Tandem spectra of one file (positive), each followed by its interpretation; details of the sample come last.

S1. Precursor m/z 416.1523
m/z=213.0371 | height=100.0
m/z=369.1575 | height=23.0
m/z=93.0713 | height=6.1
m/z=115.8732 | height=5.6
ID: Tentative composition C22H26NO5S+. (p = 0.54). tR 201 s.
Peak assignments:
- 213.0371 C13H9OS+
- 369.1575 C21H23NO5+•

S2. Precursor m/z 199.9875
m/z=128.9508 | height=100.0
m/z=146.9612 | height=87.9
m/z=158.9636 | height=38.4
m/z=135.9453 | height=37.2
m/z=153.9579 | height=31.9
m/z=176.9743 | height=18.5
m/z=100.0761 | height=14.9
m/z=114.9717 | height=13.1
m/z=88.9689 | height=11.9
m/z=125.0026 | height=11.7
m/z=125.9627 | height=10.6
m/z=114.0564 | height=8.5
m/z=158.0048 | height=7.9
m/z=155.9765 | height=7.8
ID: Reads as inorganic or metal-containing ion. (p = 0.80). tR 201 s.

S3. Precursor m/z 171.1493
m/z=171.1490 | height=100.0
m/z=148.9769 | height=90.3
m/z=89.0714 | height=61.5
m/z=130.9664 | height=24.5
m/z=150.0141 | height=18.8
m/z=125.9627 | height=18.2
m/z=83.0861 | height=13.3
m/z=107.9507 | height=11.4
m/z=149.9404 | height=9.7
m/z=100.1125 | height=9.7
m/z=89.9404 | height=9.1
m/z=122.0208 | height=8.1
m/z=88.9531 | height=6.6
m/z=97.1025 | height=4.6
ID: Tentative composition C9H19N2O+. This spectrum alone may not be enough to confirm it. tR 199 s.

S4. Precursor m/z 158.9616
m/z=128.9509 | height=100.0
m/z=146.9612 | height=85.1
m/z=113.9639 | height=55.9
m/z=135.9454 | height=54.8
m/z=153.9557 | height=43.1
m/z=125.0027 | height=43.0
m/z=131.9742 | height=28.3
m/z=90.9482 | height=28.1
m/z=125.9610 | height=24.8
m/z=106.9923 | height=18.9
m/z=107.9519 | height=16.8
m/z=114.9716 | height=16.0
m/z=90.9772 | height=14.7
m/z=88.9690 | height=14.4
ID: Reads as inorganic or metal-containing ion. (p = 0.80). tR 199 s.

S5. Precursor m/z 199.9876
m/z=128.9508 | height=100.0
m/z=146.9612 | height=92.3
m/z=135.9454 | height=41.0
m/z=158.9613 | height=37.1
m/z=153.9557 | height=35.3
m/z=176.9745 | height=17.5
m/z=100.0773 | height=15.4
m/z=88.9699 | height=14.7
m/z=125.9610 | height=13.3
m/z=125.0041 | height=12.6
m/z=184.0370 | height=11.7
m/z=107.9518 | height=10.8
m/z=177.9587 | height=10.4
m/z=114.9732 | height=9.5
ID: Reads as inorganic or metal-containing ion. (p = 0.80). tR 195 s.

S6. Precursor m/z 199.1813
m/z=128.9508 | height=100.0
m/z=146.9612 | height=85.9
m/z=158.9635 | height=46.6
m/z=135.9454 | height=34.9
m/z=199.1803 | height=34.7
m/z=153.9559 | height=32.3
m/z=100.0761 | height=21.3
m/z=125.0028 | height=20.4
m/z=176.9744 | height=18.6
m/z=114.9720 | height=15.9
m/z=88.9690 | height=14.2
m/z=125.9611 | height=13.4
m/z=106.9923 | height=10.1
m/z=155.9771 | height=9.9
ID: Tentative composition C11H23N2O+. This spectrum alone may not be enough to confirm it. Much of the strong signal is not assigned to this ion. tR 201 s.

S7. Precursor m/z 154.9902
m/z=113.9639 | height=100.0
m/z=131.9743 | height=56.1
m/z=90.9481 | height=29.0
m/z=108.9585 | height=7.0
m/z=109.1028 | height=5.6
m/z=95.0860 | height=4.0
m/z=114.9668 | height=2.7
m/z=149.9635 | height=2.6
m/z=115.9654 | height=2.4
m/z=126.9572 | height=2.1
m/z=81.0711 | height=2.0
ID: Likely iron adduct ion: FeC4H7N2O+. (p = 0.92). tR 200 s.

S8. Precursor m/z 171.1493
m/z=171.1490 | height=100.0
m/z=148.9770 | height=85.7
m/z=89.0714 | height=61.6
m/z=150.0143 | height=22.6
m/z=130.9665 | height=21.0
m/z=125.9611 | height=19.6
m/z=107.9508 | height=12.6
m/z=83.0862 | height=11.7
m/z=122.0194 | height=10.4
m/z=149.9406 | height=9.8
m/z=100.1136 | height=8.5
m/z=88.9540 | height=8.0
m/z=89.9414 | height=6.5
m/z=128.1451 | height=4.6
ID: Tentative composition C9H19N2O+. This spectrum alone may not be enough to confirm it. tR 194 s.

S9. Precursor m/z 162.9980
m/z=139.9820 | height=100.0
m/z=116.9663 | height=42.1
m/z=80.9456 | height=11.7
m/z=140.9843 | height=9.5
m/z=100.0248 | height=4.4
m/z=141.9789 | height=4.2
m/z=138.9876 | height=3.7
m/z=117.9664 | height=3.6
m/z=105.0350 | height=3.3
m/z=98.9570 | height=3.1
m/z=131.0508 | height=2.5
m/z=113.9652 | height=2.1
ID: Reads as inorganic or metal-containing ion. (p = 0.80). tR 193 s.

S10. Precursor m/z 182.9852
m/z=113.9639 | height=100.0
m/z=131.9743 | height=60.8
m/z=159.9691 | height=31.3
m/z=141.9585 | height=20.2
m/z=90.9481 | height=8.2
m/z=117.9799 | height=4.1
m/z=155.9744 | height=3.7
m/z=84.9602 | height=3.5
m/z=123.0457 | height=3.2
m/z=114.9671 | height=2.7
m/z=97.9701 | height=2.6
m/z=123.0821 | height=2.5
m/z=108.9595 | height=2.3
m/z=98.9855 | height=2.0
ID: Reads as inorganic or metal-containing ion. (p = 0.80). tR 198 s.

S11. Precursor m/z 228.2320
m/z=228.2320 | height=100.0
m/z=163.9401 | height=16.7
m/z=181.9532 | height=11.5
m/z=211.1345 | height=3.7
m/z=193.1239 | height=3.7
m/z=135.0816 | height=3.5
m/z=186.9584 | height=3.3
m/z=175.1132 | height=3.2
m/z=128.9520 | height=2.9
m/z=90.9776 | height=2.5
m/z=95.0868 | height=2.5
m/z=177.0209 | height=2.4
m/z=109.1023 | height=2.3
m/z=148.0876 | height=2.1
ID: Reads as inorganic or metal-containing ion. A better scan would help confirm this. (p = 0.78). tR 195 s.

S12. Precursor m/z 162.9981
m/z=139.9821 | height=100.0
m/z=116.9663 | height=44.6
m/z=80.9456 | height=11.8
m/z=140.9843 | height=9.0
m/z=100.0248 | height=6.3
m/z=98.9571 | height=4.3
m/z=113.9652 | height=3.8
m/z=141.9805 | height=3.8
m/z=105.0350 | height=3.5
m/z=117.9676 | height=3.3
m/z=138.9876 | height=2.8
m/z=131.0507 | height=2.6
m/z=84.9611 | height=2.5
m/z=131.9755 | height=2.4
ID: Reads as inorganic or metal-containing ion. (p = 0.80). tR 201 s.

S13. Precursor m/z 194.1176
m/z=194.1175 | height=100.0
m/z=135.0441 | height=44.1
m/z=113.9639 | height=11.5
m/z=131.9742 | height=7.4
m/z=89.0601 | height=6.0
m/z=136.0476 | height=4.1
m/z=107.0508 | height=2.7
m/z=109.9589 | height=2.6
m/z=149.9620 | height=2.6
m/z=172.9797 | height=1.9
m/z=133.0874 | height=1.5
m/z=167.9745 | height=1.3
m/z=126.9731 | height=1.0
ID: Tentative composition C11H16NO2+. (p = 0.85). tR 199 s.
Ranked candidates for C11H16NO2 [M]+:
- (4-carboxyphenyl)methyl-trimethylazanium, C[N+](C)(C)Cc1ccc(C(=O)O)cc1 (12%)
- other (88%)
Peak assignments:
- 135.0441 C8H7O2+
- 194.1175 C11H16NO2+ precursor

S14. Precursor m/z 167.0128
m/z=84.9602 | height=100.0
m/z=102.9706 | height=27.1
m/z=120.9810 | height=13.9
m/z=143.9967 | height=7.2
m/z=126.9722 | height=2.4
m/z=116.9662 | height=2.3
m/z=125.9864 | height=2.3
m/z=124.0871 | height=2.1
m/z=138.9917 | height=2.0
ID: Reads as inorganic or metal-containing ion. (p = 0.80). tR 199 s.

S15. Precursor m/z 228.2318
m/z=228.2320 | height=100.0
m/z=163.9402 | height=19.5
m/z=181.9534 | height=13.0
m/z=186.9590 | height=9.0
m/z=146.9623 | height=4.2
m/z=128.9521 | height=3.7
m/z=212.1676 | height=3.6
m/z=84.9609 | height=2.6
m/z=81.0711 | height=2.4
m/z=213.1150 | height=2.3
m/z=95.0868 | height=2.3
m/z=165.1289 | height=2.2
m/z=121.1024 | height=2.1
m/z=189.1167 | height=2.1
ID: Reads as inorganic or metal-containing ion. (p = 0.80). tR 202 s.

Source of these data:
Species: Homo sapiens
Instrument: Q Exactive
Preparation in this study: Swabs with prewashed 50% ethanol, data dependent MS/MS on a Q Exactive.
Material: skin or object surface swab
Extract: 50% ethanol swab
Dataset: MS Group 4 Person 4.1 through 4.4
MassIVE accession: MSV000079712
